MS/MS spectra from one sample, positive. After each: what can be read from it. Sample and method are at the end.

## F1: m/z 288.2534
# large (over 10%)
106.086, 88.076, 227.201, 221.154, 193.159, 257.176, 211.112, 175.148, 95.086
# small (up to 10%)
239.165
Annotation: [M+H]+ of C16H33NO3; a weak lead is Lauryl diethanolamide, CCCCCCCCCCCC(=O)N(CCO)CCO or something close to it. It comes off at 588 s.
Chance of each structure for C16H33NO3 [M+H]+: Lauryl diethanolamide, CCCCCCCCCCCC(=O)N(CCO)CCO (61%); other (39%)

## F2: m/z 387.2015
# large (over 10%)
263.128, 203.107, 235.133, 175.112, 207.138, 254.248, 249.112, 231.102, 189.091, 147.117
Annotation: Mass differences fit C6H12O6 to 207.138. Ion C19H31O8+, likely [M+H]+ of C19H30O8; structure open. It comes off at 584 s.

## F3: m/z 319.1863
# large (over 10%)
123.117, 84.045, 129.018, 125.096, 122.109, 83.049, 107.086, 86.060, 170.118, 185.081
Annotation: By mass alone: 170.118 C9H16NO2+, 129.018 C5H5O4+, 125.096 C8H13O+, 123.117 C9H15+, 107.086 C8H11+, 86.060 C4H8NO+, 84.045 C4H6NO+, 83.049 C5H7O+. No formula scored well. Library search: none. It comes off at 589 s.

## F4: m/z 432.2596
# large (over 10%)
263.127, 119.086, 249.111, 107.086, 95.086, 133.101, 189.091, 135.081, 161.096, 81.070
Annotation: Ion C21H38NO8+, likely [M+NH4]+ of C21H34O8; structure open. This scan alone may not settle the call. It comes off at 587 s.

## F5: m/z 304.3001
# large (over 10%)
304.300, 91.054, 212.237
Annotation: [M]+ of C21H38N: Benzododecinium, CCCCCCCCCCCC[N+](C)(C)Cc1ccccc1, or an isomer much like it. Class: Benzene and substituted derivatives. It comes off at 591 s.
Chance of each structure for C21H38N [M]+: Benzododecinium, CCCCCCCCCCCC[N+](C)(C)Cc1ccccc1 (97%); other (3%)

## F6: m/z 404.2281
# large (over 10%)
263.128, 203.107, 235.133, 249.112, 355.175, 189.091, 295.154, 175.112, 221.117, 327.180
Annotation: Ion C19H34NO8+, likely [M+NH4]+ of C19H30O8; structure open. It comes off at 586 s.

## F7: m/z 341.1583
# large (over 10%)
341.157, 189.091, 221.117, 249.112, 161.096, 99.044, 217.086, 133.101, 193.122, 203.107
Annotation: By mass alone: 133.101 C10H13+, 99.044 C5H7O2+. No formula scored well. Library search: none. It comes off at 591 s.

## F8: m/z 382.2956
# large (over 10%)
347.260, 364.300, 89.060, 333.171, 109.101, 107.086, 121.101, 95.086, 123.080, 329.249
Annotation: The ion is C22H40NO4+. It comes off at 598 s.

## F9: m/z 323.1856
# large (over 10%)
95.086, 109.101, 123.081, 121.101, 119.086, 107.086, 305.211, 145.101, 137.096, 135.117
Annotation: Tentative composition C18H27O5+. It comes off at 595 s.

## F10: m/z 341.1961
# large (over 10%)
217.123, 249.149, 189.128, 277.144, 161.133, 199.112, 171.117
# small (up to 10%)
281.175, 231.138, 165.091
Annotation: Mass differences fit C6H12O6 to 161.133. Ion C18H29O6+, likely [M+H]+ of C18H28O6; structure open. It comes off at 599 s.

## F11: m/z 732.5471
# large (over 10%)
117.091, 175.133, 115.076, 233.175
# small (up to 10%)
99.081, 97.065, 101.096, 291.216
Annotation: [M+NH4]+ of C36H74O13; best candidate, uncertain: PPG (12), CC(O)COC(C)COC(C)COC(C)COC(C)COC(C)COC(C)COC(C)COC(C)COC(C)COC(C)COC(C)CO. Class: Organooxygen compounds. It comes off at 597 s.
Chance of each structure for C36H74O13 [M+NH4]+: PPG (12), CC(O)COC(C)COC(C)COC(C)COC(C)COC(C)COC(C)COC(C)COC(C)COC(C)COC(C)COC(C)CO (68%); OCCCOCCCOCCCOCCCOCCCOCCCOCCCOCCCOCCCOCCCOCCCOCCCO (5%); other (27%)

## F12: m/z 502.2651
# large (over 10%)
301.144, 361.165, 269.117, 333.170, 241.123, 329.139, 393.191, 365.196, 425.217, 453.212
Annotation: Ion C24H40NO10+, likely [M+NH4]+ of C24H36O10; structure open. Much of the strong signal is not assigned to this ion. It comes off at 601 s.

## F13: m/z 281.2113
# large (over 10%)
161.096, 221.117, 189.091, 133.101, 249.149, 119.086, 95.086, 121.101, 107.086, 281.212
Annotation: The ion is C17H29O3+. This scan alone may not settle the call. It comes off at 592 s.

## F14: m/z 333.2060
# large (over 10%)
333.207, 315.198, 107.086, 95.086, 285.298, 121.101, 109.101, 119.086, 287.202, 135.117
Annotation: Ion C20H29O4+, likely [M+H]+ of C20H28O4; structure open. It comes off at 586 s.

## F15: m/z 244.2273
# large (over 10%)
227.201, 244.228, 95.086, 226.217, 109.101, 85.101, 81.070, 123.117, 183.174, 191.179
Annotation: Mass differences fit NH3 to 227.201, H2O to 226.217. [M+H]+ of C14H29NO2; a weak lead is N-lauroylethanolamine, CCCCCCCCCCCC(=O)NCCO or something close to it. Class: Organonitrogen compounds. It comes off at 594 s.

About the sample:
Source given for the study: environmental samples
Instrument: Q Exactive
Study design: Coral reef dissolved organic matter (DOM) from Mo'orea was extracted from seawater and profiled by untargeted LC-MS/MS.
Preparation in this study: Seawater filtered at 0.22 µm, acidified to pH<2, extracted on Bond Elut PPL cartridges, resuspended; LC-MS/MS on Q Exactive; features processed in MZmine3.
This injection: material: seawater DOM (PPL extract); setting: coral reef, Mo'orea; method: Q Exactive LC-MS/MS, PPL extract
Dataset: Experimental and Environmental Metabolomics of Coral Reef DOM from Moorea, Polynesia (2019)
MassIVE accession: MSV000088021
